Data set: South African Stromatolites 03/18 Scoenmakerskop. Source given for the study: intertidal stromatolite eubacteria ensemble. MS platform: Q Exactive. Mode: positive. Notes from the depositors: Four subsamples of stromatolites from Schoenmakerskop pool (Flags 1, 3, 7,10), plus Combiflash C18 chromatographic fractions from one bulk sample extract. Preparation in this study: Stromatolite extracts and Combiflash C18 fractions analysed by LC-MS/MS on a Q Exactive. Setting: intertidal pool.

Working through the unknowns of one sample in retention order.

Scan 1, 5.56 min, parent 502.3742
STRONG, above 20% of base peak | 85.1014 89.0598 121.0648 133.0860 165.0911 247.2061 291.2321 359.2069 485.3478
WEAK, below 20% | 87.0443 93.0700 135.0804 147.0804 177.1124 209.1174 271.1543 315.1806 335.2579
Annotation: [M+NH4]+ of C27H48O7; a weak lead is CCCCCCCCCc1ccc(OCCOCCOCCOCCOCCOCCO)cc1 or something close to it. Likely class: Benzene and substituted derivatives.
Ranked candidates for C27H48O7 [M+NH4]+: CCCCCCC(C)(C)c1ccc(OCCOCCOCCOCCOCCOCCO)cc1 21%; CCCCCCCCCc1ccc(OCCOCCOCCOCCOCCOCCO)cc1 14%; other 65%
Fragment ions: 85.1014 C6H13+; 87.0443 C4H7O2+; 93.0700 C7H9+; 121.0648 C8H9O+; 135.0804 C9H11O+; 147.0804 C10H11O+; 165.0911 C10H13O2+; 209.1174 C12H17O3+; 247.2061 C17H27O+; 271.1543 C14H23O5+; 315.1806 C16H27O6+; 359.2069 C18H31O7+; 485.3478 C27H49O7+ (NH3 lost)

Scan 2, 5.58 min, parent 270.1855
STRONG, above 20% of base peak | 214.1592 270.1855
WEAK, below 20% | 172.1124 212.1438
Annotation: C18H24NO+; most likely C18H23NO as [M+H]+. No structure assigned. Likely class: Indoles and derivatives.
Fragment ions: 172.1124 C12H14N+ (C6H10O lost); 212.1438 C15H18N+ (C3H6O lost); 214.1592 C15H20N+ (C3H4O lost); 270.1855 C18H24NO+ (precursor)

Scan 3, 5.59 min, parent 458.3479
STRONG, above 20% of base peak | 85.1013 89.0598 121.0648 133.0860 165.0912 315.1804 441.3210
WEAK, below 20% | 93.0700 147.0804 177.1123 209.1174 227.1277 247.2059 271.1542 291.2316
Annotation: [M+NH4]+ of C25H44O6; a weak lead is CCCCCCCCCc1ccc(OCCOCCOCCOCCOCCO)cc1 or something close to it. Likely class: Benzene and substituted derivatives.
Ranked candidates for C25H44O6 [M+NH4]+: CCCCCCC(C)(C)c1ccc(OCCOCCOCCOCCOCCO)cc1 28%; CCCCCCCCCc1ccc(OCCOCCOCCOCCOCCO)cc1 14%; other 58%
Fragment ions: 85.1013 C6H13+; 93.0700 C7H9+; 121.0648 C8H9O+; 147.0804 C10H11O+; 165.0912 C10H13O2+; 209.1174 C12H17O3+; 227.1277 C12H19O4+; 247.2059 C17H27O+; 271.1542 C14H23O5+; 315.1804 C16H27O6+; 441.3210 C25H45O6+ (NH3 lost)

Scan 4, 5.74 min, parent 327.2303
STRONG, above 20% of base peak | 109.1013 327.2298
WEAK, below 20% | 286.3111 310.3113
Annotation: Tentative composition C20H32NaO2+.
Fragment ions: 109.1013 C8H13+; 327.2298 C20H32NaO2+ (precursor)

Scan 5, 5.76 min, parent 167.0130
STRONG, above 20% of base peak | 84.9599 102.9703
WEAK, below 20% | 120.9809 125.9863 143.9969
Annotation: Reads as inorganic or metal-containing ion.

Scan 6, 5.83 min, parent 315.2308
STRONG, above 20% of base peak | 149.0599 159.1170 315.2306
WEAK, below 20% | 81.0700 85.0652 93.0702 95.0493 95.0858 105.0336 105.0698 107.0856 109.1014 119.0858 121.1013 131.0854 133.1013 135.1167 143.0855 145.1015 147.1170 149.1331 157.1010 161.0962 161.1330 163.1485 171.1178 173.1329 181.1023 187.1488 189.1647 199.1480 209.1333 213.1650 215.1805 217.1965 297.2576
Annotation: Tentative composition C21H31O2+.
Fragment ions: 81.0700 C6H9+; 85.0652 C5H9O+; 93.0702 C7H9+; 95.0493 C6H7O+; 95.0858 C7H11+; 105.0336 C7H5O+; 105.0698 C8H9+; 107.0856 C8H11+; 109.1014 C8H13+; 119.0858 C9H11+; 121.1013 C9H13+; 131.0854 C10H11+; 133.1013 C10H13+; 135.1167 C10H15+; 143.0855 C11H11+; 145.1015 C11H13+; 147.1170 C11H15+; 149.0599 C9H9O2+; 149.1331 C11H17+; 157.1010 C12H13+; 159.1170 C12H15+; 161.0962 C11H13O+; 161.1330 C12H17+; 163.1485 C12H19+; 171.1178 C13H15+; 173.1329 C13H17+; 187.1488 C14H19+; 189.1647 C14H21+; 199.1480 C15H19+; 213.1650 C16H21+; 215.1805 C16H23+; 315.2306 C21H31O2+ (precursor)

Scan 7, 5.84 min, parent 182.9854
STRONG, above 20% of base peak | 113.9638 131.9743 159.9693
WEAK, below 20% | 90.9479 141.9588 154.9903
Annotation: Reads as inorganic or metal-containing ion.

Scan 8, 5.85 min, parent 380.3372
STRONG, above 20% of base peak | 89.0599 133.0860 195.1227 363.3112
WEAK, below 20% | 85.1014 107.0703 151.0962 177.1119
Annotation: [M+NH4]+ of C20H42O5; probably 3,6,9,12-Tetraoxatetracosan-1-ol, CCCCCCCCCCCCOCCOCCOCCOCCO or a near isomer. Likely class: Organooxygen compounds.
Ranked candidates for C20H42O5 [M+NH4]+: 3,6,9,12-Tetraoxatetracosan-1-ol, CCCCCCCCCCCCOCCOCCOCCOCCO 74%; 2-[2-[2-[2-(3-methylundecoxy)ethoxy]ethoxy]ethoxy]ethanol, CCCCCCCCC(C)CCOCCOCCOCCOCCO 6%; other 20%
Fragment ions: 85.1014 C6H13+; 107.0703 C4H11O3+; 151.0962 C6H15O4+; 195.1227 C8H19O5+; 363.3112 C20H43O5+ (NH3 lost)

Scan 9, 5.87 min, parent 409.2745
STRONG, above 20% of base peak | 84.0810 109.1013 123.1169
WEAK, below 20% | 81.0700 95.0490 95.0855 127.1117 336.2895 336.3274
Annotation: By mass alone: 127.1117 C8H15O+, 123.1169 C9H15+, 109.1013 C8H13+, 95.0855 C7H11+, 95.0490 C6H7O+, 84.0810 C5H10N+, 81.0700 C6H9+. Often a marker: 84.0810 (lysine or pipecolate immonium); isomers are possible. No formula scored well. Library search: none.

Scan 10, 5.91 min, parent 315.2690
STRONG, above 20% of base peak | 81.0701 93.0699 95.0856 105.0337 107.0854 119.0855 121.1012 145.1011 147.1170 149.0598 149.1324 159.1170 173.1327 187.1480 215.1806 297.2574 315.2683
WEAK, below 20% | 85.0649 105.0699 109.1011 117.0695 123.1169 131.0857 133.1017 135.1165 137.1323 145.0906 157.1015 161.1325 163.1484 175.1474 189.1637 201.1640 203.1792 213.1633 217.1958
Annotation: The ion is C22H35O+. Likely class: Steroids and steroid derivatives.
Ranked candidates for C22H34O [M+H]+: CC(=O)C1CCC2C3CC=C4CC(C)CCC4(C)C3CCC12C 16%; other 84%
Fragment ions: 81.0701 C6H9+; 85.0649 C5H9O+; 93.0699 C7H9+; 95.0856 C7H11+; 105.0337 C7H5O+; 105.0699 C8H9+; 107.0854 C8H11+; 109.1011 C8H13+; 117.0695 C9H9+; 119.0855 C9H11+; 121.1012 C9H13+; 123.1169 C9H15+; 131.0857 C10H11+; 133.1017 C10H13+; 135.1165 C10H15+; 137.1323 C10H17+; 145.1011 C11H13+; 147.1170 C11H15+; 149.1324 C11H17+; 157.1015 C12H13+; 159.1170 C12H15+; 161.1325 C12H17+; 163.1484 C12H19+; 173.1327 C13H17+; 175.1474 C13H19+; 187.1480 C14H19+; 189.1637 C14H21+; 201.1640 C15H21+; 203.1792 C15H23+; 213.1633 C16H21+; 215.1806 C16H23+; 217.1958 C16H25+ (C6H10O lost); 297.2574 C22H33+ (H2O lost); 315.2683 C22H35O+ (precursor)

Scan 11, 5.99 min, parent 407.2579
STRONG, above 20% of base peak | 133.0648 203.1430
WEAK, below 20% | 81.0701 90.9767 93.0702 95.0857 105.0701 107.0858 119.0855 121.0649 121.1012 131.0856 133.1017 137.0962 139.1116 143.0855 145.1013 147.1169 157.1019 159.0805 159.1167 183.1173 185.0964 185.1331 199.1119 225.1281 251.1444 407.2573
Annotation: C27H35O3+; most likely C27H34O3 as [M+H]+. No structure assigned.
Ranked candidates for C27H34O3 [M+H]+: CC(C=CC=C(C)C=CC1=C(C)C(=O)CCC1(C)C)=CC=CC=C(C)C=CC(=O)O (in silico) 11%; other 89%
Fragment ions: 81.0701 C6H9+; 93.0702 C7H9+; 95.0857 C7H11+; 105.0701 C8H9+; 107.0858 C8H11+; 119.0855 C9H11+; 121.0649 C8H9O+; 121.1012 C9H13+; 131.0856 C10H11+; 133.0648 C9H9O+; 133.1017 C10H13+; 137.0962 C9H13O+; 139.1116 C9H15O+; 143.0855 C11H11+; 145.1013 C11H13+; 147.1169 C11H15+; 157.1019 C12H13+; 159.0805 C11H11O+; 159.1167 C12H15+; 183.1173 C14H15+; 185.0964 C13H13O+; 185.1331 C14H17+; 199.1119 C14H15O+; 203.1430 C14H19O+; 225.1281 C16H17O+; 251.1444 C18H19O+; 407.2573 C27H35O3+ (precursor)

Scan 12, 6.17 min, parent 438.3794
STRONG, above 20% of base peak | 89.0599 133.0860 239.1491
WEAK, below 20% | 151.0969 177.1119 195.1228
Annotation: C23H52NO6+; most likely C23H48O6 as [M+NH4]+. No structure assigned. Likely class: Organooxygen compounds.
Ranked candidates for C23H48O6 [M+NH4]+: 2-[2-[2-[2-(2-tridecoxyethoxy)ethoxy]ethoxy]ethoxy]ethanol, CCCCCCCCCCCCCOCCOCCOCCOCCOCCO 20%; CCCCCCCCCCCC(C)OCCOCCOCCOCCOCCO (in silico) 11%; other 69%
Fragment ions: 151.0969 C6H15O4+; 195.1228 C8H19O5+; 239.1491 C10H23O6+

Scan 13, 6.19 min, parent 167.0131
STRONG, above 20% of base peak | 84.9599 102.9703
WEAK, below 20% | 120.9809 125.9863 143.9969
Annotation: Reads as inorganic or metal-containing ion.

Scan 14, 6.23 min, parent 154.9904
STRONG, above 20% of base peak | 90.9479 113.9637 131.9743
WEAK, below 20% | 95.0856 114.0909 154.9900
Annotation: Reads as iron adduct ion (FeC4H7N2O+).

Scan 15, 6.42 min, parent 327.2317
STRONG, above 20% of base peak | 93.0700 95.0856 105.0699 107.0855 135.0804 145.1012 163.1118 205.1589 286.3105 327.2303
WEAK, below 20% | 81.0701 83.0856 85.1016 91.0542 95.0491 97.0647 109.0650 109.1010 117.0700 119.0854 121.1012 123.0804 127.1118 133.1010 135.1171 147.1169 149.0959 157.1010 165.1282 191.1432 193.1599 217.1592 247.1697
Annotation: C22H31O2+; most likely C22H30O2 as [M+H]+. No structure assigned.
Fragment ions: 81.0701 C6H9+; 83.0856 C6H11+; 85.1016 C6H13+; 91.0542 C7H7+; 93.0700 C7H9+; 95.0491 C6H7O+; 95.0856 C7H11+; 97.0647 C6H9O+; 105.0699 C8H9+; 107.0855 C8H11+; 109.0650 C7H9O+; 109.1010 C8H13+; 117.0700 C9H9+; 119.0854 C9H11+; 121.1012 C9H13+; 123.0804 C8H11O+; 127.1118 C8H15O+; 133.1010 C10H13+; 135.0804 C9H11O+; 135.1171 C10H15+; 145.1012 C11H13+; 147.1169 C11H15+; 149.0959 C10H13O+; 157.1010 C12H13+; 163.1118 C11H15O+; 165.1282 C11H17O+; 191.1432 C13H19O+; 205.1589 C14H21O+; 217.1592 C15H21O+; 247.1697 C16H23O2+ (C6H8 lost); 327.2303 C22H31O2+ (precursor)

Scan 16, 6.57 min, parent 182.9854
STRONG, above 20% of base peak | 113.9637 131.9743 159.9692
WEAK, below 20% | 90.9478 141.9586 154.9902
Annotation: Reads as inorganic or metal-containing ion.
